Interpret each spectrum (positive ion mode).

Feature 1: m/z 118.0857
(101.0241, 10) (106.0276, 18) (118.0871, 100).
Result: Composition C5H12NO2+; not identified further. A better scan would help confirm this. RT 97 s.

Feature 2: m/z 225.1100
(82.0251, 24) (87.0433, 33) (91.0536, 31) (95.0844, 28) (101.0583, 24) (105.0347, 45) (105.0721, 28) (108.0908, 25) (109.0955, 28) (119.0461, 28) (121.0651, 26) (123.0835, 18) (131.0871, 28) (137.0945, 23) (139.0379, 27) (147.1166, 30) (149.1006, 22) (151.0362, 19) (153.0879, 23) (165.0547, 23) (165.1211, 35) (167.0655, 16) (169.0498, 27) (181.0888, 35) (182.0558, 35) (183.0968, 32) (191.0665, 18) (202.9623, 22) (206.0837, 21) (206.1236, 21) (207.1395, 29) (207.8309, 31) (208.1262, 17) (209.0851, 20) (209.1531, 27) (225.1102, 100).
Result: Best ion formula, uncertain: C10H18NaO4+. A better scan would help confirm this. RT 79 s.

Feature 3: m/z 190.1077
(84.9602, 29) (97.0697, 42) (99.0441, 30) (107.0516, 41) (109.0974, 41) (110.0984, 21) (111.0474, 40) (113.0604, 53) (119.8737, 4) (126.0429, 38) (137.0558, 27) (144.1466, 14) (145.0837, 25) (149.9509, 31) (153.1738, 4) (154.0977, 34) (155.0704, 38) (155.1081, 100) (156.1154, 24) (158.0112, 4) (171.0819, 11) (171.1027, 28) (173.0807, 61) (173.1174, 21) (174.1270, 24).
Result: Composition C8H16NO4+; not identified further. Much of the strong signal is not assigned to this ion. RT 102 s.

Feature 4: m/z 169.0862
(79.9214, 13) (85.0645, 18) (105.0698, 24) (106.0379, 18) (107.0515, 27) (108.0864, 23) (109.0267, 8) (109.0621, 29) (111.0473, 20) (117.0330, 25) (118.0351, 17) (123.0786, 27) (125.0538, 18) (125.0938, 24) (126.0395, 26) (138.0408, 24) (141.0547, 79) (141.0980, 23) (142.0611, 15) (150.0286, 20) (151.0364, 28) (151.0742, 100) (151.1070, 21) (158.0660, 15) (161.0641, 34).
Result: C9H13O3+; most likely C9H12O3 as [M+H]+. No structure assigned. RT 106 s.

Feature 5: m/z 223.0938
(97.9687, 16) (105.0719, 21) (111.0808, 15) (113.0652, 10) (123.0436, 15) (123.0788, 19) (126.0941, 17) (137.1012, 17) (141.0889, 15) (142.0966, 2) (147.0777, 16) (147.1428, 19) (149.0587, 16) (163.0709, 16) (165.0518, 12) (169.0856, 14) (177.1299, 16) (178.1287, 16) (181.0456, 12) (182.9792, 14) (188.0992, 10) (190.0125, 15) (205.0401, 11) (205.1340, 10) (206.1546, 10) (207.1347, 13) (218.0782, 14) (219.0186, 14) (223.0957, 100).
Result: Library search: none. No confident formula. Mass differences fit C3H6 to 181.0456. Fragments with one fitting formula: 111.0808 C7H11O+. RT 92 s.

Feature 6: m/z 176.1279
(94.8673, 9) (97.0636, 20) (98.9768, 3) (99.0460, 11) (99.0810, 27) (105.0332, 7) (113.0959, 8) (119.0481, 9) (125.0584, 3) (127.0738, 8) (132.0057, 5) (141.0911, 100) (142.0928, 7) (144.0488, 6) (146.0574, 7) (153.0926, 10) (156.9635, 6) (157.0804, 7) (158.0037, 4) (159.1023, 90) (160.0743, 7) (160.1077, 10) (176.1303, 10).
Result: C8H18NO3+; most likely C8H14O3 as [M+NH4]+. No structure assigned. A better scan would help confirm this. RT 101 s.
Peak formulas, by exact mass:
- 99.0810 C6H11O+ (loss of C2H7NO2)
- 113.0959 C7H13O+ (loss of CH5NO2)
- 141.0911 C8H13O2+ (loss of H2O + NH3)
- 159.1023 C8H15O3+ (loss of NH3)

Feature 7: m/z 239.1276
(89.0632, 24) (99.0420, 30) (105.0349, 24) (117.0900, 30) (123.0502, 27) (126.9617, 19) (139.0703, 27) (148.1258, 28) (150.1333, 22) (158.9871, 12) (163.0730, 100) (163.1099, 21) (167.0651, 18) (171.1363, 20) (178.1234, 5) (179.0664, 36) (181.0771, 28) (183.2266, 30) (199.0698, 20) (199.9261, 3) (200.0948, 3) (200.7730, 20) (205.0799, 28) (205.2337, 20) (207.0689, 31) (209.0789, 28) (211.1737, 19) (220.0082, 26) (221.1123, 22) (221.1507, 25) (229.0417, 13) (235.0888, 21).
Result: Best ion formula, uncertain: C13H19O4+. A better scan would help confirm this. Much of the strong signal is not assigned to this ion. RT 92 s.

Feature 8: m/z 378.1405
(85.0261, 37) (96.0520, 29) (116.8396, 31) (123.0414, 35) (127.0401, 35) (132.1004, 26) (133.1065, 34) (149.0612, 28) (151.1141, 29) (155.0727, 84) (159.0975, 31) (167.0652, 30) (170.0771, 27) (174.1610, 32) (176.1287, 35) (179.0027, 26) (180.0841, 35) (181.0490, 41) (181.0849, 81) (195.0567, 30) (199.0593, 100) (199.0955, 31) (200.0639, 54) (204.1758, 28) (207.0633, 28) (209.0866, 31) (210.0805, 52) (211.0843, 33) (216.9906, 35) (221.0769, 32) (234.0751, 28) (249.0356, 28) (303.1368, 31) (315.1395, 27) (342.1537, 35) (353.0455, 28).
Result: Best ion formula, uncertain: C15H24NO10+. A better scan would help confirm this. RT 109 s.

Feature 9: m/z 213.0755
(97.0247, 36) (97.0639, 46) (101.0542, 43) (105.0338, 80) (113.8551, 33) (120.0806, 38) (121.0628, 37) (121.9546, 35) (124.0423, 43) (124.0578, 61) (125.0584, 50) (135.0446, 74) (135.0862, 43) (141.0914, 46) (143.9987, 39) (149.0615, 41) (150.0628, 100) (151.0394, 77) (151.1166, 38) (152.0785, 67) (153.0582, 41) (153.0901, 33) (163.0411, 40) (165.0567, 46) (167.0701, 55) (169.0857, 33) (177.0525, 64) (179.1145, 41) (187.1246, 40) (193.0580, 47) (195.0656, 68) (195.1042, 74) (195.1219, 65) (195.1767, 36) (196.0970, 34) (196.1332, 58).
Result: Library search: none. No confident formula. Mass differences fit H2O to 195.0656, CO2 to 169.0857, CH2O2 to 167.0701. Fragments with one fitting formula: 141.0914 C8H13O2+, 120.0806 C8H10N+. Often a marker: 120.0806 (phenylalanine immonium); isomers are possible. RT 70 s.

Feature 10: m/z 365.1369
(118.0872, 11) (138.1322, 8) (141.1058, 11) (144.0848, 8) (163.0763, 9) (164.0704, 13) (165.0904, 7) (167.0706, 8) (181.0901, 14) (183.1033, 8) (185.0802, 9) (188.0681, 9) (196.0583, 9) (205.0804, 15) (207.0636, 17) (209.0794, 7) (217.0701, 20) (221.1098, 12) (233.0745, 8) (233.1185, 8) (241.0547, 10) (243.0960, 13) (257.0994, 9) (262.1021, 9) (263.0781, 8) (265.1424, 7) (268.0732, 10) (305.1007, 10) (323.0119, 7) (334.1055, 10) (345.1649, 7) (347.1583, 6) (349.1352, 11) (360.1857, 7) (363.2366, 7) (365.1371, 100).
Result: Best ion formula, uncertain: C20H22NaO5+. Another ion of the same compound would help confirm this. Much of the strong signal is not assigned to this ion. RT 80 s.

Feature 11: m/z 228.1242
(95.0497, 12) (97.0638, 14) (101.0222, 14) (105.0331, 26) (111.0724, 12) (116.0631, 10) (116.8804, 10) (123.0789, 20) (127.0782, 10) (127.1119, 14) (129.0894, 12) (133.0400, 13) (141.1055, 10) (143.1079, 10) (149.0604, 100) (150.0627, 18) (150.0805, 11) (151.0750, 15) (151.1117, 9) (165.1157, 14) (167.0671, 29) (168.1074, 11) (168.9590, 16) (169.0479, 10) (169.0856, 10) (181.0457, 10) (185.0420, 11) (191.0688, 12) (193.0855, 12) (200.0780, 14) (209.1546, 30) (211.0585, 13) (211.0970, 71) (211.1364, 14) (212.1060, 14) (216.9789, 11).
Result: Best ion formula, uncertain: C11H18NO4+. RT 98 s.

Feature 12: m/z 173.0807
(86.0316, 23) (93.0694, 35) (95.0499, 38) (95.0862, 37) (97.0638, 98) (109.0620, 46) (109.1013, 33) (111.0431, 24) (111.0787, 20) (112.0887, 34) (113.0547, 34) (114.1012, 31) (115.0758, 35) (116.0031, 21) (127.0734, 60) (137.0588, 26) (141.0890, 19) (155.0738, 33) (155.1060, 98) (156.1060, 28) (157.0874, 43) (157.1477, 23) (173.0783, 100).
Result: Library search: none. No confident formula. Mass differences fit 2 H2O to 137.0588. Fragments with one fitting formula: 115.0758 C6H11O2+, 95.0862 C7H11+, 95.0499 C6H7O+, 93.0694 C7H9+. RT 96 s.

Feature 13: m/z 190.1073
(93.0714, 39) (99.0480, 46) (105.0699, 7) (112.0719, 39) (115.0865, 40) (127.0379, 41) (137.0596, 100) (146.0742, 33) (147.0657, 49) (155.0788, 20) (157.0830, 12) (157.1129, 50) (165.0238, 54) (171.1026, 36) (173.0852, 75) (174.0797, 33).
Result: Best ion formula, uncertain: C8H16NO4+. RT 75 s.

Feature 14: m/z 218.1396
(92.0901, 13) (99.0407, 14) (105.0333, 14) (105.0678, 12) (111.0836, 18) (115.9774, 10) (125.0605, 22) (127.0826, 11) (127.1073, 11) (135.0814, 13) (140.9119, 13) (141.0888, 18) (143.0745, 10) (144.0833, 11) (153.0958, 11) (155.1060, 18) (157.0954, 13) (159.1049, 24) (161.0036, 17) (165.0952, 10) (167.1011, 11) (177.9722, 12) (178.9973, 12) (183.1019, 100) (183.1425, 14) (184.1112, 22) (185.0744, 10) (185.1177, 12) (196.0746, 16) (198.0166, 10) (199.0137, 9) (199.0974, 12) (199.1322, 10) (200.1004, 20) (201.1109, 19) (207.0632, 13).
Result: Composition C10H20NO4+; not identified further. Much of the strong signal is not assigned to this ion. RT 95 s.

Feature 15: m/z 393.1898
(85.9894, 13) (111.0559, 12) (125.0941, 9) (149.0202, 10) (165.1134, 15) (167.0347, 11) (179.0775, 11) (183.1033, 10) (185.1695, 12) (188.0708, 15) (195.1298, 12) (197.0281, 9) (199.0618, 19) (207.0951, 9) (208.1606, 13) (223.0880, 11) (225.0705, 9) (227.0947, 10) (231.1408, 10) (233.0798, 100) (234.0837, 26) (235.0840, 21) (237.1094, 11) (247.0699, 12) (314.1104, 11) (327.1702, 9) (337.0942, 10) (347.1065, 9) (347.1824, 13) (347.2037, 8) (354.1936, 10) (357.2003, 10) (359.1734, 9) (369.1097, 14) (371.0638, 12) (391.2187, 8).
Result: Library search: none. No confident formula. Mass differences fit CH2O2 to 347.1824. Fragments with one fitting formula: 111.0559 C5H7N2O+. RT 79 s.

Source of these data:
Sample origin: Homo sapiens
MS platform: maXis
Preparation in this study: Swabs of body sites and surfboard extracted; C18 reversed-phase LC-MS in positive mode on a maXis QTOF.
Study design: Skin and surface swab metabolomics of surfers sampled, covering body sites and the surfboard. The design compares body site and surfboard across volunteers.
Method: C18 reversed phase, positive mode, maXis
Material: skin swab: Hand
Study: Surferbiome Ireland
Tags: surfer, american gut
